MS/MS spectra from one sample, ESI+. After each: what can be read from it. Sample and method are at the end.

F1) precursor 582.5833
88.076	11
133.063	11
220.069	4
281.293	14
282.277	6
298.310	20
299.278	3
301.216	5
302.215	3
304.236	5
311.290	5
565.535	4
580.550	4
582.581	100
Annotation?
Ion formula C37H76NO3+; adduct and structure open. A better scan would help confirm this. Eluted at 10.8 min.

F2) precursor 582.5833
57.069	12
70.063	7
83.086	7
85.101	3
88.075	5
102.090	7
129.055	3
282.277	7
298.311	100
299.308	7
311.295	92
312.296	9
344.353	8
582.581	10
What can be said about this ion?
Likely formula C37H75NO3 ([M+H]+, ion C37H76NO3+). Class: Fatty Acyls. Eluted at 10.8 min.
Candidates for C37H75NO3 [M+H]+, with the chance of each: 13% CCCCCCCCCCCCCCCCCC(=O)OCCN(CCO)CCCCCCCCCCCCCCC (in silico); 87% something else
Assigned peaks: m/z 57.069 C4H9+; m/z 83.086 C6H11+; m/z 88.075 C4H10NO+; m/z 282.277 C18H36NO+; m/z 298.311 C19H40NO+; m/z 311.295 C20H39O2+; m/z 344.353 C21H46NO2+; m/z 582.581 precursor

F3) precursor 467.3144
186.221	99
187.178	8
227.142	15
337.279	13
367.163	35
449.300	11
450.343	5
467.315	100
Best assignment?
Ion formula C28H44NaO4+; adduct and structure open. Another ion of the same compound would help confirm this. Some main peaks are unassigned, so the spectrum may be mixed. Eluted at 10.8 min.

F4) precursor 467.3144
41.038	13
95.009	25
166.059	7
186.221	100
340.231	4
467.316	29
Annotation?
Ion formula C28H44NaO4+; adduct and structure open. Another ion of the same compound would help confirm this. Some main peaks are unassigned, so the spectrum may be mixed. Eluted at 10.8 min.

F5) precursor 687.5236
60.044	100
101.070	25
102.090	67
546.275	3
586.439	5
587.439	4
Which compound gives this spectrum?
Small ions: 101.070 C4H9N2O+, 60.044 C2H6NO+. Eluted at 10.8 min.

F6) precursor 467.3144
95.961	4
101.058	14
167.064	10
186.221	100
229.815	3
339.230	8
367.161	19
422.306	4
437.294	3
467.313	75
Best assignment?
Ion formula C28H44NaO4+; adduct and structure open. Another ion of the same compound would help confirm this. Some main peaks are unassigned, so the spectrum may be mixed. Eluted at 10.8 min.

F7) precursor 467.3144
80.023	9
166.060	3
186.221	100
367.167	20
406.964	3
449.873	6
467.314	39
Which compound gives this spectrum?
Ion formula C28H44NaO4+; adduct and structure open. Another ion of the same compound would help confirm this. Some main peaks are unassigned, so the spectrum may be mixed. Eluted at 10.8 min.

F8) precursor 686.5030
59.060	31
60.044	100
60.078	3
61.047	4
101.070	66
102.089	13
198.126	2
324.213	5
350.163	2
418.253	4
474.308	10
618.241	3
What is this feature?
Small ions: 101.070 C4H9N2O+, 60.044 C2H6NO+, 59.060 C2H7N2+. Eluted at 10.8 min.

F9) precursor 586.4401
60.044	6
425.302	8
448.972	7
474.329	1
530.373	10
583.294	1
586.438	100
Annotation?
Tentative composition C36H61NO3P+. A better scan would help confirm this. Eluted at 10.8 min.

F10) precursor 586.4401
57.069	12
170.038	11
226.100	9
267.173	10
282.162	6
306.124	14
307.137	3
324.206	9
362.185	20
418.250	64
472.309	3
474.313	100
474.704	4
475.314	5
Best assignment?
Likely formula C36H60NO3P ([M+H]+, ion C36H61NO3P+). Class: Benzene and substituted derivatives. Eluted at 10.8 min.
Candidates for C36H60NO3P [M+H]+, with the chance of each: 11% CCCCN(CCCC)P(=O)(Oc1ccc(C(C)(C)C)cc1C(C)(C)C)Oc1ccc(C(C)(C)C)cc1C(C)(C)C (in silico); 3% CC(C)(C)c1cc(C(C)(C)C)c(OP(N)(=O)Oc2c(C(C)(C)C)cc(C(C)(C)C)cc2C(C)(C)C)c(C(C)(C)C)c1 (in silico); 86% something else
Assigned peaks: m/z 57.069 C4H9+; m/z 306.124 C16H21NO3P+; m/z 362.185 C20H29NO3P+; m/z 418.250 C24H37NO3P+ loss of C12H24; m/z 474.313 C28H45NO3P+ loss of C8H16

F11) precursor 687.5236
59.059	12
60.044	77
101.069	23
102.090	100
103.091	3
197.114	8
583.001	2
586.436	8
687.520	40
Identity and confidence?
Small ions: 60.044 C2H6NO+, 59.059 C2H7N2+. Eluted at 10.8 min.

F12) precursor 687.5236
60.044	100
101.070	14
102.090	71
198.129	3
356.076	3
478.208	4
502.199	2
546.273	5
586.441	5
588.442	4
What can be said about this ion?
Small ions: 101.070 C4H9N2O+, 60.044 C2H6NO+. Eluted at 10.8 min.

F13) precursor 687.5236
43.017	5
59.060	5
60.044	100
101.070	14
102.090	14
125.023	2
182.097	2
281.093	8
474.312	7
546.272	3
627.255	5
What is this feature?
Small ions: 101.070 C4H9N2O+, 60.044 C2H6NO+, 59.060 C2H7N2+. Eluted at 10.9 min.

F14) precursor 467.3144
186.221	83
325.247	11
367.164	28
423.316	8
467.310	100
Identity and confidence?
Ion formula C28H44NaO4+; adduct and structure open. Another ion of the same compound would help confirm this. Eluted at 10.9 min.

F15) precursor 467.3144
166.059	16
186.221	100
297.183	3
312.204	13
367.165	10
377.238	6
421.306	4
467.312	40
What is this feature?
Ion formula C28H44NaO4+; adduct and structure open. Another ion of the same compound would help confirm this. Some main peaks are unassigned, so the spectrum may be mixed. Eluted at 10.9 min.

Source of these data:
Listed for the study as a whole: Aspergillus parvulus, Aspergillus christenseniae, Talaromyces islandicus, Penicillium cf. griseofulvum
Mass spectrometer: 6545 Q-TOF LC/MS
Data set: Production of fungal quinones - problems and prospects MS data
